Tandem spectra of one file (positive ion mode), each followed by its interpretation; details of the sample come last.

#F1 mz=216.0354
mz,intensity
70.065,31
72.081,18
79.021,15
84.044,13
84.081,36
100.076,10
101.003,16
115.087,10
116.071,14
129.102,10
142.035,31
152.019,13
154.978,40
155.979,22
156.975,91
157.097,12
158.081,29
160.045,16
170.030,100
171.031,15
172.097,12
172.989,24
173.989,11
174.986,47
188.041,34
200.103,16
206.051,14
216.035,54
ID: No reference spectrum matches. No confident formula. Precursor loses CO to 188.041, CH2O2 to 170.030, CH2O2 + H2O to 152.019, C2H2O3 to 142.035. Retention time: 15 s.

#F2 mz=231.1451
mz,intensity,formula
70.065,22,C4H8N+
72.081,15,C4H10N+
84.081,6,C5H10N+
86.096,100,C5H12N+
87.055,17,C3H7N2O+
88.076,16,C4H10NO+
100.076,11,C5H10NO+
112.087,4,C5H10N3+
113.071,6,C5H9N2O+
115.087,11,C5H11N2O+
116.071,28,C5H10NO2+
118.086,8,C5H12NO2+
120.066,7,C4H10NO3+
127.087,20,C6H11N2O+
129.103,5,C6H13N2O+
152.071,48,C8H10NO2+ (loss of CH9N3O)
158.092,10,C6H12N3O2+ (loss of C3H7NO)
169.097,4,C8H13N2O2+ (loss of CH6N2O)
171.113,11,C8H15N2O2+ (loss of CH4N2O)
172.097,24,C8H14NO3+ (loss of CH5N3)
173.092,21,C7H13N2O3+ (loss of C2H6N2)
175.119,10,C6H15N4O2+ (loss of C3H4O)
185.092,12,C8H13N2O3+ (loss of CH6N2)
186.124,9,C8H16N3O2+ (loss of CH3NO)
198.077,38,
214.119,14,C9H16N3O3+ (loss of NH3)
215.103,15,
231.145,59,C9H19N4O3+ precursor
ID: Ion C9H19N4O3+, likely [M+H]+ of C9H18N4O3; structure open. Class: Carboxylic acids and derivatives. Estimated probability 0.82. Retention time: 20 s.

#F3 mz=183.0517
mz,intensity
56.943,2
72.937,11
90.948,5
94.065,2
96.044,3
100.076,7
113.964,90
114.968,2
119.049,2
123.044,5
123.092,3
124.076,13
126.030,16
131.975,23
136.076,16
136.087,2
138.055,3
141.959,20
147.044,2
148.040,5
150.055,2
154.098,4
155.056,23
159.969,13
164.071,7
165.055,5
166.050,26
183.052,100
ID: Ion formula probably C6H7N4O3+. Much of the strong signal is not assigned to this ion. Retention time: 26 s.

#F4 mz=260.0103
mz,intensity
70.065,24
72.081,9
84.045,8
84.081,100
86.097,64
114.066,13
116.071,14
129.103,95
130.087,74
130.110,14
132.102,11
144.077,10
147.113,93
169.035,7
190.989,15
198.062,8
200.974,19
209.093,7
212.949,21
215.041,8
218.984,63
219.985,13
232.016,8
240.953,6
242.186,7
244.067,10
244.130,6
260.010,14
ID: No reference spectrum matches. No confident formula. Retention time: 14 s.

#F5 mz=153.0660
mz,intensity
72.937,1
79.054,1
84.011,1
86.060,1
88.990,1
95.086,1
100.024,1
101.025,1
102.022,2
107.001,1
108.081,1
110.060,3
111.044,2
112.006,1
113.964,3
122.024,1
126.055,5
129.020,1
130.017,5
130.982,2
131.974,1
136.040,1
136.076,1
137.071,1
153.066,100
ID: [M+H]+ of C7H8N2O2; best candidate, uncertain: N1-Methyl-2-pyridone-5-carboxamide, Cn1cc(C(N)=O)ccc1=O. Retention time: 24 s.

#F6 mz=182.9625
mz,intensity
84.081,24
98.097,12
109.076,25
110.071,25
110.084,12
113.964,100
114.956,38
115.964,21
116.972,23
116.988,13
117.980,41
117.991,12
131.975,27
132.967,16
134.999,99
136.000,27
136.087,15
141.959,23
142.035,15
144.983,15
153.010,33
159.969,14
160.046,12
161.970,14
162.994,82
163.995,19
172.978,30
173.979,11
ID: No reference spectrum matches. No confident formula. Retention time: 13 s.

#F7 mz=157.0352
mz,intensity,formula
55.935,7,
63.998,2,
70.065,4,
72.081,5,
78.997,5,
79.021,100,C2H7OS+ (loss of C2H6OS)
80.025,3,
84.081,3,
86.096,3,
88.968,3,
90.948,2,
96.044,4,
97.008,14,
98.097,2,
106.992,31,
107.950,3,
110.071,2,
111.055,3,
111.968,3,
112.076,3,
112.112,2,
125.003,32,
126.956,2,
128.951,14,
135.946,7,
138.055,2,
146.962,5,
153.956,2,
ID: Ion formula probably C4H13O2S2+. Estimated probability 0.51. Retention time: 28 s.

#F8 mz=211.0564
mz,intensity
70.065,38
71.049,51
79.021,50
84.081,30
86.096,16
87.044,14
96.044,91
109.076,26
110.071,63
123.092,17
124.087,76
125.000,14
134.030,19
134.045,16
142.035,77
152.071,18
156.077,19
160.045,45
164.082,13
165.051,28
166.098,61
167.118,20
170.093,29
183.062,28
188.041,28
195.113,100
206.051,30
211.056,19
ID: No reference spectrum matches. No confident formula. Precursor loses CO to 183.062, CH2O2 to 165.051. Fragments with one fitting formula: 156.077 C6H10N3O2+, 87.044 C4H7O2+, 71.049 C4H7O+. Retention time: 17 s.

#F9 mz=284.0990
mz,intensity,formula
56.050,2,
70.065,16,C4H8N+
72.081,6,C4H10N+
81.034,2,
84.044,3,
84.081,13,C5H10N+
84.960,2,
86.097,2,
110.071,8,C5H8N3+
112.087,2,
116.071,4,
120.081,4,C8H10N+
128.071,2,
130.086,4,C6H12NO2+
136.076,3,
139.123,2,
152.057,100,C5H6N5O+
153.041,6,C5H5N4O2+
153.060,5,
156.077,2,
187.108,6,
199.028,6,
217.038,10,
235.049,4,
245.033,5,
263.044,5,
265.130,2,
267.134,2,
ID: [M+H]+ of C10H13N5O5; best candidate, uncertain: Guanosine, Nc1nc2c(ncn2C2OC(CO)C(O)C2O)c(=O)[nH]1. Estimated probability 0.63. Retention time: 24 s.
Ranked candidates for C10H13N5O5 [M+H]+: Guanosine, Nc1nc2c(ncn2C2OC(CO)C(O)C2O)c(=O)[nH]1 (63%); not listed (37%)

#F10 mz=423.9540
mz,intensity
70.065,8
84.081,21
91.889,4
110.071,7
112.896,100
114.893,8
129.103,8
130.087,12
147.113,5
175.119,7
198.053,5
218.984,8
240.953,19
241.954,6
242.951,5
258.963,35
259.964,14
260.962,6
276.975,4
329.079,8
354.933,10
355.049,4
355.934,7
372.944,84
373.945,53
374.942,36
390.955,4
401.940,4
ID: Reads as inorganic or metal-containing ion. Estimated probability 0.80. Retention time: 14 s.

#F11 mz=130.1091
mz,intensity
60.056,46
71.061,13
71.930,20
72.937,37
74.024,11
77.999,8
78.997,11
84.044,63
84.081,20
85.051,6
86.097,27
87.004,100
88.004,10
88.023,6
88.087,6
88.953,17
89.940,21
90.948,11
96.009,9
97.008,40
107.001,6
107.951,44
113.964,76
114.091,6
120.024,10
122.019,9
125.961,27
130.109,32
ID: Ion C4H12N5+, likely [M+H]+ of C4H11N5; structure open. Much of the strong signal is not assigned to this ion. Retention time: 8 s.

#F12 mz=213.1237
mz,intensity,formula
70.065,9,C4H8N+
72.081,10,C4H10N+
84.044,5,C4H6NO+
84.081,4,C5H10N+
86.096,12,C5H12N+
88.076,7,C4H10NO+
102.055,5,C4H8NO2+
116.071,12,C5H10NO2+ (loss of C5H7NO)
121.076,8,C7H9N2+ (loss of C3H8O3)
126.055,6,C6H8NO2+ (loss of C4H9NO)
126.066,6,
133.076,9,C8H9N2+ (loss of C2H8O3)
140.046,10,
141.077,9,
142.061,6,
149.107,4,C9H13N2+ (loss of CH2O2 + H2O)
159.092,7,C10H11N2+ (loss of 3 H2O)
167.082,6,C8H11N2O2+ (loss of C2H6O)
169.072,8,
170.080,36,
177.102,48,C10H13N2O+ (loss of 2 H2O)
178.106,6,
185.104,100,
186.107,7,
195.077,8,
195.113,73,C10H15N2O2+ (loss of H2O)
196.117,7,
213.124,56,C10H17N2O3+ precursor
ID: Ion C10H17N2O3+, likely [M+H]+ of C10H16N2O3; structure open. Estimated probability 0.96. Retention time: 31 s.
Ranked candidates for C10H16N2O3 [M+H]+: OCCc1cnc(CCO)c(CCO)n1 (in silico) (16%); not listed (84%)

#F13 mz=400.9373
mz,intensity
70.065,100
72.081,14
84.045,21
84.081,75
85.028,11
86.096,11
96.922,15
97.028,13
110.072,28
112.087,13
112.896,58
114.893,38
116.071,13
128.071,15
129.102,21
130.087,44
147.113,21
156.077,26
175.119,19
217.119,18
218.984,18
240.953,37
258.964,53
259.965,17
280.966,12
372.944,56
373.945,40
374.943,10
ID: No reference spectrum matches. No confident formula. Precursor loses CO to 372.944. Fragments with one fitting formula: 156.077 C6H10N3O2+, 147.113 C6H15N2O2+, 130.087 C6H12NO2+, 129.102 C6H13N2O+, 128.071 C6H10NO2+, 116.071 C5H10NO2+, 112.087 C5H10N3+, 110.072 C5H8N3+, 97.028 C5H5O2+, 86.096 C5H12N+, 85.028 C4H5O2+, 84.081 C5H10N+, 84.045 C4H6NO+, 72.081 C4H10N+, 70.065 C4H8N+. Possible markers: 110.072 (histidine immonium), 84.081 (lysine or pipecolate immonium), 84.045 (glutamate or glutamine fragment). Retention time: 14 s.

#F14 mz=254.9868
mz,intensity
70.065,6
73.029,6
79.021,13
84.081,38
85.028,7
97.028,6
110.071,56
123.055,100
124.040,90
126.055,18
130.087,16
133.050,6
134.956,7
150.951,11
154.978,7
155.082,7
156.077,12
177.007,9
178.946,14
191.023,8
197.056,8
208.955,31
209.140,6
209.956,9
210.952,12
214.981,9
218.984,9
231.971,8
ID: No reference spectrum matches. No confident formula. Retention time: 16 s.

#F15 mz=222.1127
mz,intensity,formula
70.065,5,C4H8N+
72.081,4,C4H10N+
84.081,5,C5H10N+
86.097,5,C5H12N+
95.049,2,C6H7O+
108.044,8,C6H6NO+
111.044,2,C6H7O2+
112.051,2,
120.081,4,C8H10N+
129.103,3,
143.034,3,
152.071,3,C8H10NO2+ (loss of C4H6O)
155.975,4,
164.071,2,C9H10NO2+ (loss of C3H6O)
171.029,2,
176.071,2,C10H10NO2+ (loss of C2H6O)
176.107,2,C11H14NO+ (loss of CH2O2)
177.956,2,
178.050,3,C9H8NO3+ (loss of C3H8)
178.073,2,
178.086,8,C10H12NO2+ (loss of C2H4O)
200.973,3,
204.102,2,C12H14NO2+ (loss of H2O)
205.097,11,
206.045,3,
206.082,5,C11H12NO3+ (loss of CH4)
206.093,5,
222.113,100,C12H16NO3+ precursor
ID: Ion C12H16NO3+, likely [M+H]+ of C12H15NO3; structure open. Estimated probability 0.77. Retention time: 28 s.
